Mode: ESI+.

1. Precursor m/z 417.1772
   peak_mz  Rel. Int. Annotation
    86.088         45
   125.066         42
   130.060         17 C4H8N3O2+
   132.075         31
   144.078         24
   159.089         78
   169.129         31
   170.057         23
   183.147         47 C10H19N2O+
   197.124         38 C5H17N4O4+
   211.144         24 C11H19N2O2+
   256.143         96 C15H18N3O+
   284.138         71 C16H18N3O2+
   303.098         52 C15H15N2O5+
   316.186        100 C17H24N4O2+•
   320.124         56 C15H18N3O5+ (C5H7NO lost)
   415.256         82
   417.177         98 precursor
What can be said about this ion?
Likely O=C(O)CC(NC(=O)C(Cc1c[nH]c2ccccc12)NC(=O)C1CCCN1)C(=O)O or a close isomer (C20H24N4O6, [M+H]+). Estimated probability 0.76. Eluted at 1.5 min.
Ranked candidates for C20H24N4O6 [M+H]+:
- O=C(O)CC(NC(=O)C(Cc1c[nH]c2ccccc12)NC(=O)C1CCCN1)C(=O)O (76%)
- other (24%)

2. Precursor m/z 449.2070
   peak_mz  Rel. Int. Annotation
    86.089          7
   104.047        100
   116.065         49
   130.081         30
   141.061          7
   157.093         11
   175.104         15
   185.089         59
   203.100         61
   204.102          7
   247.109         86 C10H19N2O3S+
   248.112          9
   271.107          6
   272.108          6 C16H18NOS+
   316.132         78 C13H22N3O4S+
   317.135         10
   334.143         17 C13H24N3O5S+
   449.211         10 precursor
Best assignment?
Tentatively CSCCC(NC(=O)C(NC(=O)C(N)C(C)O)C(C)O)C(=O)N1CCCC1C(=O)O or a related isomer (C18H32N4O7S, [M+H]+). Estimated probability 0.58. Eluted at 1.6 min.
Ranked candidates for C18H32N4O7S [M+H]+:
- CSCCC(NC(=O)C(NC(=O)C(N)C(C)O)C(C)O)C(=O)N1CCCC1C(=O)O (58%)
- other (42%)

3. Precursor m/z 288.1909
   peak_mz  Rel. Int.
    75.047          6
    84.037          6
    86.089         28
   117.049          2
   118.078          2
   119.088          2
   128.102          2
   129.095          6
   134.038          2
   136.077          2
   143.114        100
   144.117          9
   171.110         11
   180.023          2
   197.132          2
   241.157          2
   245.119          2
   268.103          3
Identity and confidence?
Likely formula C13H25N3O4 ([M+H]+, ion C13H26N3O4+). Much of the strong signal is not assigned to this ion. Eluted at 1.6 min.

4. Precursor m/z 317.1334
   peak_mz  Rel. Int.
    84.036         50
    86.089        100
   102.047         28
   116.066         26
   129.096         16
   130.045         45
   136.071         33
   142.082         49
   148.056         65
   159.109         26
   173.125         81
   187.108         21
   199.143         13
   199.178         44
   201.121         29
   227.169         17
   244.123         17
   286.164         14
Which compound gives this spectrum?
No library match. Formula: undetermined. Eluted at 1.7 min.

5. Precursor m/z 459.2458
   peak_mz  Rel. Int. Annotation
    84.073          3
    86.089         10
   102.047          2
   129.097          2
   203.100         14
   215.137         12 C10H19N2O3+
   217.117        100 C9H17N2O4+
   218.120         10
   242.149          2
   243.132          4 C11H19N2O4+
   244.131          2
   245.114          3
   360.690          5
What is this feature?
Likely formula C20H34N4O8 ([M+H]+, ion C20H35N4O8+). A better scan would help confirm this. Estimated probability 0.87. Eluted at 1.5 min.
Ranked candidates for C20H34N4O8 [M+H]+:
- CCC(C)C(NC(=O)C(N)CCC(=O)O)C(=O)N1CCCC1C(=O)NC(C(=O)O)C(C)O (in silico) (13%)
- CC(C)CC(NC(=O)C(N)CCC(=O)O)C(=O)N1CCCC1C(=O)NC(C(=O)O)C(C)O (in silico) (3%)
- other (84%)

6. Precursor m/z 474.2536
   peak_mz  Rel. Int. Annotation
    86.089         54
   102.049         28
   132.096         27
   169.094         28
   197.091         51 C9H13N2O3+
   214.114        100
   243.132         91
   244.089         57
   245.072         40
   261.141         59
   343.158         54 C14H23N4O6+
   344.149         55
   358.163         37
   375.187         45 C15H27N4O7+ (C5H9NO lost)
   376.176         37 C18H24N4O5+•
   411.215         34
   457.231         39 C20H33N4O8+ (NH3 lost)
   474.251         38 precursor
Best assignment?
Likely formula C20H35N5O8 ([M+H]+, ion C20H36N5O8+). A better scan would help confirm this. Estimated probability 0.91. Eluted at 1.9 min.

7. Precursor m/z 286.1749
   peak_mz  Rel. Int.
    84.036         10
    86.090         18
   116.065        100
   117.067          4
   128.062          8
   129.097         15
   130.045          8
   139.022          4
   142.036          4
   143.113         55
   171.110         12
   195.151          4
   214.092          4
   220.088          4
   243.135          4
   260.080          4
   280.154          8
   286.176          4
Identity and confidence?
Ion formula probably C13H24N3O4+. Much of the strong signal is not assigned to this ion. Eluted at 1.8 min.

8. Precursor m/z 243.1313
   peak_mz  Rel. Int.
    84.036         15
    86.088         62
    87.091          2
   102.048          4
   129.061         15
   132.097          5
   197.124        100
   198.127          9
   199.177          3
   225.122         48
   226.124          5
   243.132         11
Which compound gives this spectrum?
Composition C6H19N4O6+; not identified further. Possibly formed in the source. Eluted at 1.9 min.

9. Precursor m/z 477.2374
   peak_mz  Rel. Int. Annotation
    86.088          6
   101.063          3
   124.035          3
   150.051         10 C3H8N3O4+
   151.058         20  C9H11S+
   157.093         14
   168.060         13 C3H10N3O5+
   214.051         28
   229.152        100
   230.157         17
   243.132          3
   249.089         52
   250.087          6
   338.174          4 C13H28N3O5S+
   340.186          4
   413.239          4
   459.222          3
   474.251          3
Annotation?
Likely formula C20H36N4O7S ([M+H]+, ion C20H37N4O7S+). Class: Polypeptides. Estimated probability 0.90. Eluted at 1.6 min.
Ranked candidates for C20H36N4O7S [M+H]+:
- CCC(C)C(NC(=O)C1CCCN1C(=O)C(CCS(C)=O)NC(=O)C(N)C(C)O)C(=O)O (in silico) (8%)
- CC(C)CC(NC(=O)C1CCCN1C(=O)C(CCS(C)=O)NC(=O)C(N)C(C)O)C(=O)O (in silico) (3%)
- other (89%)

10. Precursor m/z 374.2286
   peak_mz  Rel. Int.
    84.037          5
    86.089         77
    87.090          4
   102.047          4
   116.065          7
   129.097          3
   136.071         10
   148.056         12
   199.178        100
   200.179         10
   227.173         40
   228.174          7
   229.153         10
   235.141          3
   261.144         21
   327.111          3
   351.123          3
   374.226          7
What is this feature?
Likely formula C17H31N3O6 ([M+H]+, ion C17H32N3O6+). Much of the strong signal is not assigned to this ion. Eluted at 1.4 min.

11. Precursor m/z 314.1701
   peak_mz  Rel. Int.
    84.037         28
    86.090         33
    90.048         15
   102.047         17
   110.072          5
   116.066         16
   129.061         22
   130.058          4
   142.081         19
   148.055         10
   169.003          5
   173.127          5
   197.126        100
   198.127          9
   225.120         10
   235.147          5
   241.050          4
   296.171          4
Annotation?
Likely formula C14H23N3O5 ([M+H]+, ion C14H24N3O5+). Eluted at 1.9 min.

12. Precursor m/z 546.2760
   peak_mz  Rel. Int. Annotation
    84.037          9
    86.088         70
    87.094          9
   102.048         11
   141.059          9
   148.054          9
   159.071         24
   187.066         25
   213.154         10
   244.131         14
   247.127         54
   272.157         10 C7H22N5O6+
   300.154        100 C13H22N3O5+
   301.155         10
   360.208          9 C11H30N5O8+
   371.227         17
   399.223         51
   400.230         10
Best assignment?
Likely formula C23H39N5O10 ([M+H]+, ion C23H40N5O10+). A better scan would help confirm this. Estimated probability 0.86. Eluted at 1.8 min.

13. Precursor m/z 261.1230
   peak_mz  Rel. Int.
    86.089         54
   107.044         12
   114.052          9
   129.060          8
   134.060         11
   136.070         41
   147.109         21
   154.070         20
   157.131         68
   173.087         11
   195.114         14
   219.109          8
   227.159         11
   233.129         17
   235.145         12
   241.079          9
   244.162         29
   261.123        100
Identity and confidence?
Likely formula C14H16N2O3 ([M+H]+, ion C14H17N2O3+). Much of the strong signal is not assigned to this ion. Eluted at 1.5 min.

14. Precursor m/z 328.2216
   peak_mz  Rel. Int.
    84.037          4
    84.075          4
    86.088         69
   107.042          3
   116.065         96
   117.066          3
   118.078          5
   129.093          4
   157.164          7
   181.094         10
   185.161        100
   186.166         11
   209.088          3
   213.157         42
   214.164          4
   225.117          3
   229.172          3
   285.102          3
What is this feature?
Composition C16H30N3O4+; not identified further. A better scan would help confirm this. Much of the strong signal is not assigned to this ion. Eluted at 1.9 min.

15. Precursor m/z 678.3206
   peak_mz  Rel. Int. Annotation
   165.075          7 C6H13O5+
   189.076         17
   190.059         33
   193.069          7
   217.071          9
   235.081         83
   236.083          9
   244.126         25
   294.119         14
   304.103         63
   305.104         10
   322.113         40
   323.117          6
   389.192          9
   417.187         12
   435.199         26
   436.204          8
   678.321        100 precursor
What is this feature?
Ion formula probably C29H44N9O10+. Estimated probability 0.84. Eluted at 1.5 min.

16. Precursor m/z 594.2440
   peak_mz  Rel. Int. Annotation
   110.065         40
   127.081         18
   138.050        100
   155.078         19
   178.131         14
   202.051         26 C11H8NO3+
   213.086         15 C9H13N2O4+
   219.077         48 C11H11N2O3+
   223.153         19
   332.145         36 C13H22N3O7+
   348.122         45
   376.170         33 C15H26N3O8+
   463.150         50
   576.233         14 C23H38N5O10S+ (H2O lost)
   591.293         81
   591.795         61
   592.296         25
   594.242         67 precursor
What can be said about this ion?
Likely formula C23H39N5O11S ([M+H]+, ion C23H40N5O11S+). A better scan would help confirm this. Estimated probability 0.91. Eluted at 1.4 min.

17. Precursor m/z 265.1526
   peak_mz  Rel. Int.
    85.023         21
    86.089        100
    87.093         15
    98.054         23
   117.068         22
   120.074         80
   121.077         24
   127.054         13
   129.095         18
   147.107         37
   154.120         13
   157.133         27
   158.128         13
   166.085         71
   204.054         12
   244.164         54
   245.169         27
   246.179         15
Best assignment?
Ion formula probably C14H21N2O3+. A better scan would help confirm this. Much of the strong signal is not assigned to this ion. Eluted at 1.7 min.

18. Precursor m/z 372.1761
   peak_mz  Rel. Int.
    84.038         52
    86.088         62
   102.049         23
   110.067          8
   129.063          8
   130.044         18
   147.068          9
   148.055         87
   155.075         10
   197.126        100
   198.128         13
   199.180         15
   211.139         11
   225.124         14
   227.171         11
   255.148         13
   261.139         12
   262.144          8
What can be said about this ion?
Ion formula probably C16H26N3O7+. Much of the strong signal is not assigned to this ion. Eluted at 1.7 min.

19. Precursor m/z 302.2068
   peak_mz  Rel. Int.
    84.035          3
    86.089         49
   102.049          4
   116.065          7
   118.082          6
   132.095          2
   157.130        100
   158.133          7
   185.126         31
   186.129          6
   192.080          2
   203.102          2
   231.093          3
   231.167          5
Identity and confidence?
Likely formula C14H27N3O4 ([M+H]+, ion C14H28N3O4+). Much of the strong signal is not assigned to this ion. Eluted at 1.8 min.

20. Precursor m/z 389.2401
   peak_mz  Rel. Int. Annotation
    86.089         58
   116.064          9
   120.074         10
   129.097         28
   143.114          9
   157.092         20
   159.070         10
   171.110         50
   187.105         10
   219.137         23 C14H19O2+
   229.154        100 C11H21N2O3+
   230.162         14
   244.128         29 C10H18N3O4+
   245.130         13
   258.144         10 C11H20N3O4+
   270.179         37 C13H24N3O3+
   276.155         28 C11H22N3O5+
   389.235         15 precursor
What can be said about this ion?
Likely formula C17H32N4O6 ([M+H]+, ion C17H33N4O6+). A better scan would help confirm this. Estimated probability 0.91. Eluted at 1.5 min.

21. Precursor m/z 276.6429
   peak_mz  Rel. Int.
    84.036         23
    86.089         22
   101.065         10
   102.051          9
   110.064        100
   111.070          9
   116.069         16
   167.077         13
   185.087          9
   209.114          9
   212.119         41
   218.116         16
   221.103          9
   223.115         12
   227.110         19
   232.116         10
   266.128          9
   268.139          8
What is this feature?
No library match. Formula: undetermined. Eluted at 1.5 min.

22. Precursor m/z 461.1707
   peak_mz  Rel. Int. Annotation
    84.037         45
    90.047          7
   102.049         86
   120.075         15 C3H10N3O2+
   130.045         14
   147.068          9
   155.079         11
   167.078        100
   168.084         19
   201.085         97 C8H13N2O4+
   202.092          7
   215.085         27
   219.095         29 C12H15N2S+
   229.156          7
   243.080         45
   243.136          7 C16H19O2+
   344.130          7
   372.123         25 C15H22N3O6S+ (C3H7NO2 lost)
Annotation?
Likely formula C18H28N4O8S ([M+H]+, ion C18H29N4O8S+). Estimated probability 0.82. Eluted at 1.9 min.
Ranked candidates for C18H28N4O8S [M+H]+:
- CSCCC(NC(=O)C1CCC(=O)N1)C(=O)NC(CCC(=O)O)C(=O)NC(C)C(=O)O (in silico) (21%)
- other (79%)

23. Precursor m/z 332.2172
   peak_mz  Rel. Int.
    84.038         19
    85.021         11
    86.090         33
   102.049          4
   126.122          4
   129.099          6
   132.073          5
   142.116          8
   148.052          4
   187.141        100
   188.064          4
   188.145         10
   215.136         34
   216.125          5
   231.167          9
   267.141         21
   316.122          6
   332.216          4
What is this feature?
Ion formula probably C15H30N3O5+. A better scan would help confirm this. Much of the strong signal is not assigned to this ion. Eluted at 1.6 min.

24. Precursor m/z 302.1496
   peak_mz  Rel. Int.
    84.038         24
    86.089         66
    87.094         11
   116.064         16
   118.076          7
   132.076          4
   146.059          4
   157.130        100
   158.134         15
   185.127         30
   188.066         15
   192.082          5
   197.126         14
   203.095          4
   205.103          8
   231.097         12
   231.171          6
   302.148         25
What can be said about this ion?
Ion formula probably C16H20N3O3+. A better scan would help confirm this. Much of the strong signal is not assigned to this ion. Eluted at 1.8 min.

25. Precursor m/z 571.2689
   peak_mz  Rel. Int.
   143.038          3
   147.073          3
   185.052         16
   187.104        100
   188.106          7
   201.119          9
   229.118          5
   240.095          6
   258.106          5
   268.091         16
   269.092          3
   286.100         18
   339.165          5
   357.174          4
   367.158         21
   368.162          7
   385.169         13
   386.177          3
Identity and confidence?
Likely formula C24H38N6O10 ([M+H]+, ion C24H39N6O10+). Eluted at 1.9 min.

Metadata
Study organism: Homo sapiens
Acquired on: maXis
Medium: tryptic soy broth
Extract: SPE, 100% methanol elution
Method: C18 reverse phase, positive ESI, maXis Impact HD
Material: culture supernatant
Setting: aerobic
Strain: Staphylococcus epidermidis NIH04008
Title: HMP cultures full set
Repository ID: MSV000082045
